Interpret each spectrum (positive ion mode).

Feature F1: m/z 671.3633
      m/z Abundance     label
  55.0551       332   C4H7+
  67.0550       470   C5H7+
  79.0548       409   C6H7+
  81.0342       460  C5H5O+
  81.0705       449   C6H9+
  83.0861       262  C6H11+
  91.0547       335   C7H7+
  93.0704       305   C7H9+
  95.0497       275  C6H7O+
 105.0703       274   C8H9+
 367.2261       259 C24H31O3+
 385.2370       430 C24H33O4+
 459.2740       999 C27H39O6+
 477.2851       689 C27H41O7+
-> Likely formula C34H54O13 ([M+H]+, ion C34H55O13+). CE 27.5.

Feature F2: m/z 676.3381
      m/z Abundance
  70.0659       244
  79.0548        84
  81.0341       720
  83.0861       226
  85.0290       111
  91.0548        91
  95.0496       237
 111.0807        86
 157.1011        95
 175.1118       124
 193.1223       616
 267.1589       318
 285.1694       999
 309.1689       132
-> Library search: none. Formula: undetermined. Small ions: 157.1011 C12H13+, 111.0807 C7H11O+, 95.0496 C6H7O+, 91.0548 C7H7+. CE 27.5.

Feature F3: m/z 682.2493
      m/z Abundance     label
  70.0659        52  C4H8N+
  89.0392        63   C7H5+
  91.0548       261   C7H7+
  93.0704        81   C7H9+
 117.0337       153  C8H5O+
 119.0494       336  C8H7O+
 121.0650       373  C8H9O+
 145.0284       487 C9H5O2+
 147.0441       316 C9H7O2+
 149.0597        61 C9H9O2+
 175.0390       485 C10H7O3+
 177.0546       936 C10H9O3+
 207.0652       869 C11H11O4+
 314.1385       999 C18H20NO4+
-> Ion formula probably C35H40NO13+. CE 27.5.

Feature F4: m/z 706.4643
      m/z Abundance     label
  60.0816        59 C3H10N+
  71.0736        27
  86.0970       289 C5H12N+
  98.9846        26
 104.1074        27
 124.9999       194 C2H6O4P+
 184.0732       999 C5H15NO4P+
 185.0771        11
 706.4692        61 C36H69NO10P+ precursor
-> The ion is C36H69NO10P+. Likely class: Glycerophospholipids. CE 27.5.

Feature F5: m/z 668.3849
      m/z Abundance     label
  57.0344       137  C3H5O+
  67.0550       616   C5H7+
  81.0341       515  C5H5O+
  81.0705       158   C6H9+
  83.0862       152  C6H11+
  91.0547       140   C7H7+
  95.0496       158  C6H7O+
 109.1015       682  C8H13+
 119.0858       114  C9H11+
 173.1174       217 C9H17O3+
 193.1223       205 C12H17O2+
 229.1434       950 C12H21O4+
 267.1590       846 C15H23O4+
 421.2583       999
-> Likely formula C31H54O14 ([M+NH4]+, ion C31H58NO14+). CE 27.5.

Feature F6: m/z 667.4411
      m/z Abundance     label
  57.0708       785   C4H9+
  67.0550       687   C5H7+
  71.0863       479  C5H11+
  79.0547       386   C6H7+
  81.0341       589  C5H5O+
  81.0705       624   C6H9+
  95.0496       999  C6H7O+
  95.0861       554  C7H11+
 109.1016       380  C8H13+
 123.0442       673 C7H7O2+
 235.1329       926 C14H19O3+
 273.1483       378 C17H21O3+
 301.1435       700 C18H21O4+
 313.2739       974 C19H37O3+
-> Ion formula probably C37H63O10+. CE 27.5.

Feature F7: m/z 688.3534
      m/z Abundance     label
  81.0341       143  C5H5O+
  81.0705       148   C6H9+
  85.0290       156 C4H5O2+
  86.0606       546 C4H8NO+
  98.0968       160 C6H12N+
 116.1072       884 C6H14NO+
 127.0392       152 C6H7O3+
 191.1065       187 C12H15O2+
 214.1800       276 C12H24NO2+
 324.2170       156 C18H30NO4+
 342.2272       999 C18H32NO5+
 440.3003       437 C24H42NO6+
 590.2805       459 C27H44NO13+ (C6H10O lost)
 688.3566       152 C33H54NO14+ precursor
-> Ion formula probably C33H54NO14+. CE 27.5.

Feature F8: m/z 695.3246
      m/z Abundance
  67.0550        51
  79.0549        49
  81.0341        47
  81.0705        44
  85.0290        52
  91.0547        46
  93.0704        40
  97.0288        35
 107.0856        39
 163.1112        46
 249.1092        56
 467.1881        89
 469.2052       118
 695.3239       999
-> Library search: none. Formula: undetermined. Small ions: 107.0856 C8H11+, 97.0288 C5H5O2+, 93.0704 C7H9+, 91.0547 C7H7+, 85.0290 C4H5O2+, 81.0341 C5H5O+. Possible markers: 91.0547 (benzyl or tropylium). CE 27.5.

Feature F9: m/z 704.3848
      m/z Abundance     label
  67.0550       164   C5H7+
  70.0659       263
  79.0549       181   C6H7+
  81.0341       122  C5H5O+
  81.0705       153   C6H9+
  91.0547       193   C7H7+
  94.0656       330
 149.0835       156
 222.1486       205 C13H20NO2+
 296.1853       119 C16H26NO4+
 314.1957       137 C16H28NO5+
 506.3109       397 C28H44NO7+
 524.3215       999 C28H46NO8+
 686.3740       224 C34H56NO13+ (H2O lost)
-> Ion formula probably C34H58NO14+. CE 27.5.

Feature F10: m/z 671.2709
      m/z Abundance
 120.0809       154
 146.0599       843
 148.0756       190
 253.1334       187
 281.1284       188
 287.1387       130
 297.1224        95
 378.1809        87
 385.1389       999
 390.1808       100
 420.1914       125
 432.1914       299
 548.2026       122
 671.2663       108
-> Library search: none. Tentative formulas, best first: C36H39N4O9+ (93% of fragment height). Small ions: 120.0809 C8H10N+. Possible markers: 120.0809 (phenylalanine immonium). CE 27.5.

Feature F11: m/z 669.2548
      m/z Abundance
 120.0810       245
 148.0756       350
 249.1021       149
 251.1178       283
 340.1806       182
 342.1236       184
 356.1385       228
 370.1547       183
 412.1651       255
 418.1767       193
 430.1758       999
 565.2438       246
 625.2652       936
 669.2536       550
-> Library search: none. Formula: undetermined. Neutral losses: CO2 to 625.2652. Small ions: 120.0810 C8H10N+. Possible markers: 120.0810 (phenylalanine immonium). CE 27.5.

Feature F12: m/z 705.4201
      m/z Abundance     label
  81.0705       407   C6H9+
  93.0704       383   C7H9+
  95.0860       450  C7H11+
 105.0703       376   C8H9+
 107.0859       665  C8H11+
 109.1015       590  C8H13+
 119.0858       447  C9H11+
 121.1014       348  C9H13+
 135.1169       374 C10H15+
 147.1168       400 C11H15+
 165.1275       386 C11H17O+
 203.1796       424 C15H23+
 269.2263       398 C20H29+
 421.3463       999 C30H45O+
-> Likely formula C39H60O11 ([M+H]+, ion C39H61O11+). CE 27.5.

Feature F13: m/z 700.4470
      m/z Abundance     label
  57.0707       338   C4H9+
  61.0292       111 C2H5O2+
  71.0863       266  C5H11+
  81.0706       160   C6H9+
  85.0290       138 C4H5O2+
  85.1017       169  C6H13+
  91.0395       133 C3H7O3+
  95.0860       233  C7H11+
  97.1016        95  C7H13+
 109.1014       106  C8H13+
 163.0602       133 C6H11O5+
 267.2680       222 C18H35O+
 341.3048       999 C21H41O3+
 359.3153       265 C21H43O4+
-> Ion formula probably C33H66NO14+. CE 27.5.

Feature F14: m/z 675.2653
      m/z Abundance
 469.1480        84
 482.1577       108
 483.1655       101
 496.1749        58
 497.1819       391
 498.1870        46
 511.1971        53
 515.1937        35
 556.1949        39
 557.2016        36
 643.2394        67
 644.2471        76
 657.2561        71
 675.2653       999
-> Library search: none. Tentative formulas, best first: C35H39N4O10+ (100% of fragment height). Neutral losses: H2O to 657.2561, CH4O to 643.2394. CE 27.5.

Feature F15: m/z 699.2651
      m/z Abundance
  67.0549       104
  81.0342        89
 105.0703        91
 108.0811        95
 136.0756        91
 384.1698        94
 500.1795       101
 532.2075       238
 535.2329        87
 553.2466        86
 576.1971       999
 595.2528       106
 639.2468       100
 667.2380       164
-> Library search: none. Formula: undetermined. Small ions: 136.0756 C8H10NO+, 108.0811 C7H10N+, 105.0703 C8H9+. CE 27.5.

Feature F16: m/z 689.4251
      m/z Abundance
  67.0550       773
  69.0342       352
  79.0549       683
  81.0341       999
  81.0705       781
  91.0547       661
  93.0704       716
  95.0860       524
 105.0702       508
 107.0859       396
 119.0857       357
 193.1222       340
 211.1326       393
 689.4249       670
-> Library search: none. Formula: undetermined. Small ions: 119.0857 C9H11+, 107.0859 C8H11+, 105.0702 C8H9+, 95.0860 C7H11+, 93.0704 C7H9+, 91.0547 C7H7+. Possible markers: 91.0547 (benzyl or tropylium). CE 27.5.

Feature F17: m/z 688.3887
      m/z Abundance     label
  67.0549       576   C5H7+
  79.0548       751   C6H7+
  81.0341       607  C5H5O+
  81.0704       664   C6H9+
  91.0547       695   C7H7+
  93.0703       561   C7H9+
  95.0496       437  C6H7O+
 105.0702       547   C8H9+
 119.0855       370  C9H11+
 147.1167       446 C11H15+
 211.1330       407 C12H19O3+
 281.1743       999 C16H25O4+
 473.2894       838
 491.3012       801 C28H43O7+
-> Likely formula C34H54O13 ([M+NH4]+, ion C34H58NO13+). CE 27.5.

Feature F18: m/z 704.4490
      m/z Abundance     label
  60.0816        66 C3H10N+
  71.0737        34
  86.0970       348 C5H12N+
  98.9846        32
 104.1074        32
 124.9999       232 C2H6O4P+
 184.0732       999 C5H15NO4P+
 704.4488       124 C36H67NO10P+ precursor
-> A weak lead: PC 28:3;O2, C36H66NO10P, [M+H]+. CE 27.5.

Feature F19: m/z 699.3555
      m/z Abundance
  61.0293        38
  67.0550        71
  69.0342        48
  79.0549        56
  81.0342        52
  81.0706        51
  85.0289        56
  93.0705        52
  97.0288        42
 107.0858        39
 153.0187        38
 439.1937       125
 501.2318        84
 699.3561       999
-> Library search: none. Formula: undetermined. Small ions: 107.0858 C8H11+, 97.0288 C5H5O2+, 85.0289 C4H5O2+. CE 27.5.

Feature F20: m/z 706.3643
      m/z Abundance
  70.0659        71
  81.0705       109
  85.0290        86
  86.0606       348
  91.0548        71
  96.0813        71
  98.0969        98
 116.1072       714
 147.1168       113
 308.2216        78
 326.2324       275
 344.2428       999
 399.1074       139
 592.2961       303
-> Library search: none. Tentative formulas, best first: C33H56NO15+ (78% of fragment height). If C33H56NO15+: assigned ions: 592.2961 C27H46NO13+, 344.2428 C18H34NO5+, 326.2324 C18H32NO4+, 308.2216 C18H30NO3+, 147.1168 C11H15+, 91.0548 C7H7+, 85.0290 C4H5O2+, 81.0705 C6H9+. CE 27.5.

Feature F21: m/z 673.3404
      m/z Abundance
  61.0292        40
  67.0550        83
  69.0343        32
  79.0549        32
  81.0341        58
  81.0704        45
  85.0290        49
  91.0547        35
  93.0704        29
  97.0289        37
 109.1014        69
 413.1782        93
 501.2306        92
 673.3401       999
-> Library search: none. Formula: undetermined. Small ions: 109.1014 C8H13+, 97.0289 C5H5O2+, 93.0704 C7H9+, 91.0547 C7H7+, 85.0290 C4H5O2+, 81.0704 C6H9+. Possible markers: 91.0547 (benzyl or tropylium). CE 27.5.

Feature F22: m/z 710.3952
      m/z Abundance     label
  67.0550       244   C5H7+
  81.0341       307  C5H5O+
  81.0705       228   C6H9+
  91.0548       232   C7H7+
 105.0702       192   C8H9+
 107.0859       166  C8H11+
 109.1015       329  C8H13+
 133.1012       367 C10H13+
 151.1117       177 C10H15O+
 253.1434       999 C14H21O4+
 267.1590       366 C15H23O4+
 271.1540       230 C14H23O5+
 445.2589       195
 463.2690       554
-> Ion formula probably C33H60NO15+. CE 27.5.

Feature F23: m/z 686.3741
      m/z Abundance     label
  55.0551       153   C4H7+
  67.0550       177   C5H7+
  70.0659       413  C4H8N+
  79.0549       206   C6H7+
  81.0341       376  C5H5O+
  81.0705       141   C6H9+
  91.0547       162   C7H7+
  94.0656       285  C6H8N+
 222.1486       185 C13H20NO2+
 267.1590       148 C15H23O4+
 296.1855       133 C16H26NO4+
 488.3006       509 C28H42NO6+
 489.3083       149 C28H43NO6+•
 506.3112       999 C28H44NO7+
-> Ion formula probably C34H56NO13+. CE 27.5.

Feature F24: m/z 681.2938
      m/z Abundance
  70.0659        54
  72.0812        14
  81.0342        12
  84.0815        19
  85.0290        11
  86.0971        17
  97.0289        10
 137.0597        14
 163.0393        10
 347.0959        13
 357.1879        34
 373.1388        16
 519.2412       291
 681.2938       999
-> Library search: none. Formula: undetermined. Neutral losses: C6H10O5 to 519.2412, C12H20O10 to 357.1879. CE 27.5.

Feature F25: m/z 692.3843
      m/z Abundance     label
  81.0341       852  C5H5O+
  81.0704       336   C6H9+
  83.0861       283  C6H11+
  85.0290       373 C4H5O2+
  91.0547       362   C7H7+
  95.0496       355  C6H7O+
 105.0702       286   C8H9+
 193.1223       623 C12H17O2+
 211.1326       858 C12H19O3+
 267.1587       365 C15H23O4+
 285.1693       813 C15H25O5+
 459.2737       305
 477.2845       362
 495.2948       999 C27H43O8+
-> A weak lead: MGDG 24:4;O4, C33H54O14, [M+NH4]+. CE 27.5.

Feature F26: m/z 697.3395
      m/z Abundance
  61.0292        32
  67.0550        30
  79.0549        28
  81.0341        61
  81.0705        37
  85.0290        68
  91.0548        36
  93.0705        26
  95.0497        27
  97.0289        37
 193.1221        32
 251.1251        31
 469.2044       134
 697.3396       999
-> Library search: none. Formula: undetermined. Small ions: 97.0289 C5H5O2+, 95.0497 C6H7O+, 91.0548 C7H7+. Possible markers: 91.0548 (benzyl or tropylium). CE 27.5.

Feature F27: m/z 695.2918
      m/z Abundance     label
 108.0447        36
 168.0656        44 C8H10NO3+
 211.0865        66 C13H11N2O+
 225.1020        60 C14H13N2O+
 239.1178        94 C15H15N2O+
 241.0971        26
 253.0969        60 C15H13N2O2+
 267.1127       129 C16H15N2O2+
 295.1075        70 C17H15N2O3+
 313.1180       399 C17H17N2O4+
 341.1131       153 C18H17N2O5+
 342.1205        29
 359.1240        57 C18H19N2O6+
 373.1392       999 C19H21N2O6+
-> Likely formula C35H42N4O11 ([M+H]+, ion C35H43N4O11+). Likely class: Tetrapyrroles and derivatives. CE 27.5.

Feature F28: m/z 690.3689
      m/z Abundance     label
  81.0341       120  C5H5O+
  81.0705       167   C6H9+
  85.0290       127 C4H5O2+
  86.0606       413 C4H8NO+
  98.0968       156 C6H12N+
 116.1072       999 C6H14NO+
 127.0390       123 C6H7O3+
 147.1168       176 C11H15+
 214.1799       220 C12H24NO2+
 326.2324       424 C18H32NO4+
 344.2427       917 C18H34NO5+
 424.3056       132 C24H42NO5+
 442.3160       314 C24H44NO6+
 592.2958       445 C27H46NO13+ (C6H10O lost)
-> Ion formula probably C33H56NO14+. CE 27.5.

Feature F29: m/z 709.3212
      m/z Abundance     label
  67.0550        47   C5H7+
  79.0548        46   C6H7+
  81.0705        45   C6H9+
  91.0547        29
  93.0704        53   C7H9+
  95.0860        34
 105.0702        21
 107.0858        22
 121.0285        29
 121.1013        23
 135.1168        17
 153.0181        36
 165.0181        17
 287.0547       999 C15H11O6+
-> Ion formula probably C39H49O12+. CE 27.5.

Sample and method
Source given for the study: Vachellia farnesiana
Instrument: Q Exactive
Dataset: Reference metabolome of Vachellia farnesiana, several tissues, redundant spectra removed
